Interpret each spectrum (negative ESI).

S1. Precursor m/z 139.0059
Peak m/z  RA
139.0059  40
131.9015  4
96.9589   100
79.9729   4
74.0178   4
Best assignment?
Reads as inorganic or metal-containing ion. Observed at 516 s. CE 30.

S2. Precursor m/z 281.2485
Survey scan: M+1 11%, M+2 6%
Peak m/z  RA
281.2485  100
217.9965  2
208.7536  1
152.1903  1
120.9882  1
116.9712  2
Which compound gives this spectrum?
Reads as inorganic or metal-containing ion. This scan alone may not settle the call. Observed at 519 s. CE 30.

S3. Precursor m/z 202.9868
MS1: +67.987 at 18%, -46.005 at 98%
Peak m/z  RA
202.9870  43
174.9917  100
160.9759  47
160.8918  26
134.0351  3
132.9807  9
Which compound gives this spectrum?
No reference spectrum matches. Tentative formulas, best first: C6H4ClN2O4- 0.57. If C6H4ClN2O4-: fragment formulas: 174.9917 C5H4ClN2O3-, 160.9759 C4H2ClN2O3-, 132.9807 C3H2ClN2O2-. Losses from the precursor: CO to 174.9917, C2H2O to 160.9759. Observed at 525 s. CE 30.

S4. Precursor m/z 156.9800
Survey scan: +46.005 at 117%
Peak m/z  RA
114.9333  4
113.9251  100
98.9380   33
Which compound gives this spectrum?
Reads as inorganic or metal-containing ion. Observed at 523 s. CE 30.

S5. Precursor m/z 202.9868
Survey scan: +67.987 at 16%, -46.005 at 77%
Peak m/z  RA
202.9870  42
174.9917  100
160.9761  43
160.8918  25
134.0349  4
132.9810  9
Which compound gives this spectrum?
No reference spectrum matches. Tentative formulas, best first: C6H4ClN2O4- 0.54. If C6H4ClN2O4-: main product ions: 174.9917 C5H4ClN2O3-, 160.9761 C4H2ClN2O3-, 132.9810 C3H2ClN2O2-. Losses from the precursor: CO to 174.9917, C2H2O to 160.9761. Observed at 519 s. CE 30.

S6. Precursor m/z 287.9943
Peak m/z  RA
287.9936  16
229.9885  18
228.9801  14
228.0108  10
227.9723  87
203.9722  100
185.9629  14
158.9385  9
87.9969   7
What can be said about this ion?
Reads as inorganic or metal-containing ion. Observed at 513 s. CE 30.

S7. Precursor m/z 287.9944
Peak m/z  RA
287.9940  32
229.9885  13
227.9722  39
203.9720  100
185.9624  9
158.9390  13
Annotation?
Reads as inorganic or metal-containing ion. Observed at 510 s. CE 30.

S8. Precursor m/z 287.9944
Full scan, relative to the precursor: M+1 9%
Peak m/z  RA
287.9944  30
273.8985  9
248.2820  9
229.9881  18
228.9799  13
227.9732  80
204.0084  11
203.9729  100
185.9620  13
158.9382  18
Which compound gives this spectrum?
Reads as inorganic or metal-containing ion. Observed at 518 s. CE 30.

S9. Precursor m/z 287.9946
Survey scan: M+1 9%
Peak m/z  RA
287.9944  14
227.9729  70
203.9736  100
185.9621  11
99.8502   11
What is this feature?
Reads as inorganic or metal-containing ion. This scan alone may not settle the call. Observed at 525 s. CE 30.

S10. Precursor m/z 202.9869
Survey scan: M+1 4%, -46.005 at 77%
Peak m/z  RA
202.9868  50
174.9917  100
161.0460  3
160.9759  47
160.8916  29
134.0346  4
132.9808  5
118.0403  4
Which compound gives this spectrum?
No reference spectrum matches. Tentative formulas, best first: C5H4N2O5P- 0.48. Losses from the precursor: CO to 174.9917, C2H2O to 160.9759. Observed at 522 s. CE 30.

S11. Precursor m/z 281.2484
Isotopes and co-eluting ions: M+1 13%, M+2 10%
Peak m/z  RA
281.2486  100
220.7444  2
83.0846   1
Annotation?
Best ion formula, uncertain: C18H33O2-. May be an in-source fragment. Observed at 516 s. CE 30.

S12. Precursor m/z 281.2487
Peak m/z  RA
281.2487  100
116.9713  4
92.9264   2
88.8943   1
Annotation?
Best ion formula, uncertain: C18H33O2-. May be an in-source fragment. Observed at 525 s. CE 30.

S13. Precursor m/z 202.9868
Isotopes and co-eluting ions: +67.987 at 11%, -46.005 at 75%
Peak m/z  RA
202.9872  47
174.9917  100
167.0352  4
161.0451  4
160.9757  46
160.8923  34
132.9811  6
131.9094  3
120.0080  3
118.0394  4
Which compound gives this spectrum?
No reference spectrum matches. Formula: undetermined. Losses from the precursor: CO to 174.9917, C2H2O to 160.9757. Observed at 511 s. CE 30.

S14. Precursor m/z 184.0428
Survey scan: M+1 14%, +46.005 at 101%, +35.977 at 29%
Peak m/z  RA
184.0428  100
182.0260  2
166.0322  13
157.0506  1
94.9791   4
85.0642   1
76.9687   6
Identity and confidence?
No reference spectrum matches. Formula: undetermined. Losses from the precursor: H2O to 166.0322. Observed at 523 s. CE 30.

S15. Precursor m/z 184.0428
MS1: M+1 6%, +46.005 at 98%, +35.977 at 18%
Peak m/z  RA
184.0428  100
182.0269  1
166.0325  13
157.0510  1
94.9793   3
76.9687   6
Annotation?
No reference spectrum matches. Formula: undetermined. Losses from the precursor: H2O to 166.0325. Observed at 517 s. CE 30.

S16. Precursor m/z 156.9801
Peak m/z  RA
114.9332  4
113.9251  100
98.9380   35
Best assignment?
Reads as inorganic or metal-containing ion. The spectrum may be mixed. Observed at 521 s. CE 30.

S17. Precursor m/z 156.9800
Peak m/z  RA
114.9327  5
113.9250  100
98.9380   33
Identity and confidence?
Reads as inorganic or metal-containing ion. The spectrum may be mixed. Observed at 518 s. CE 30.

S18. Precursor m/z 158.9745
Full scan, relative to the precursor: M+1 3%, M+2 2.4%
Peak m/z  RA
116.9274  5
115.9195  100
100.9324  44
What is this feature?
Reads as inorganic or metal-containing ion. Observed at 514 s. CE 30.

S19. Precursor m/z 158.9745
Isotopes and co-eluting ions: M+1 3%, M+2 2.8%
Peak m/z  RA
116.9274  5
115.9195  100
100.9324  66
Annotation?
Reads as inorganic or metal-containing ion. Observed at 519 s. CE 30.

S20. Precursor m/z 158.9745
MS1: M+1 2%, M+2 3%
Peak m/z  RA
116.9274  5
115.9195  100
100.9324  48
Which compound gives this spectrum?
Reads as inorganic or metal-containing ion. Observed at 511 s. CE 30.

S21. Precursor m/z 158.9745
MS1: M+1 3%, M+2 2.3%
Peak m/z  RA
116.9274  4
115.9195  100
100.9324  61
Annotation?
Reads as inorganic or metal-containing ion. Observed at 523 s. CE 30.

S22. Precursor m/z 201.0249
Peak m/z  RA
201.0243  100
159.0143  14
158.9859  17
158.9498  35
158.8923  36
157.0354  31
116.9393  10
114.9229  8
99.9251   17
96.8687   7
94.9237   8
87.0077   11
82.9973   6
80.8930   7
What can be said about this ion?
Reads as inorganic or metal-containing ion. Observed at 525 s. CE 30.

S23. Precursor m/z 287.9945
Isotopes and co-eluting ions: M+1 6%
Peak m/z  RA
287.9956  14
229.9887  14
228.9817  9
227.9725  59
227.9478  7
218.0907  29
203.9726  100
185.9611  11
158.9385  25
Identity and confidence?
Reads as inorganic or metal-containing ion. Observed at 515 s. CE 30.

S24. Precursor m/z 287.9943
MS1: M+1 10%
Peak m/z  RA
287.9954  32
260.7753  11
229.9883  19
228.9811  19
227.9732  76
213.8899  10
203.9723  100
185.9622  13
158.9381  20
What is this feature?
Reads as inorganic or metal-containing ion. Observed at 521 s. CE 30.

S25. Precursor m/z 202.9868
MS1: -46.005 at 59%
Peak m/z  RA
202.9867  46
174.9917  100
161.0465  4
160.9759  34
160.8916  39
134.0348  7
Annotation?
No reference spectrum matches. Formula: undetermined. Losses from the precursor: CO to 174.9917, C2H2O to 160.9759. Observed at 514 s. CE 30.

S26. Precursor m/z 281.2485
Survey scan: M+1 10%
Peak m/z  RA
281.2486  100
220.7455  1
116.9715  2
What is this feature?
Reads as inorganic or metal-containing ion. This scan alone may not settle the call. Observed at 522 s. CE 30.

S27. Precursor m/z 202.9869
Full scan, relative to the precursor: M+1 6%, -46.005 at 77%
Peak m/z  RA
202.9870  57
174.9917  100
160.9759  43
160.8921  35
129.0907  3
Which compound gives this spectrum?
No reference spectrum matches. Formula: undetermined. Losses from the precursor: CO to 174.9917, C2H2O to 160.9759. Observed at 517 s. CE 30.

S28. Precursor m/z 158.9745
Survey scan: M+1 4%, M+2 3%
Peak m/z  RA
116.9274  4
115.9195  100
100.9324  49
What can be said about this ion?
Reads as inorganic or metal-containing ion. Observed at 516 s. CE 30.

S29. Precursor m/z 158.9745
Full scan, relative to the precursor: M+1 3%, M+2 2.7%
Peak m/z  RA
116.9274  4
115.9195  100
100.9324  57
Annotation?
Reads as inorganic or metal-containing ion. Observed at 521 s. CE 30.

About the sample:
Sample origin: Homo sapiens
Acquired on: Thermo Q Exactive HF hybrid Orbitrap
Mass range: lowmz
Time: 6 days
Method: reversed phase C18, negative mode
Treatment: fatty acid supplementation
Genotype: HADHA mutant
Material: iPSC-derived cardiomyocytes
Data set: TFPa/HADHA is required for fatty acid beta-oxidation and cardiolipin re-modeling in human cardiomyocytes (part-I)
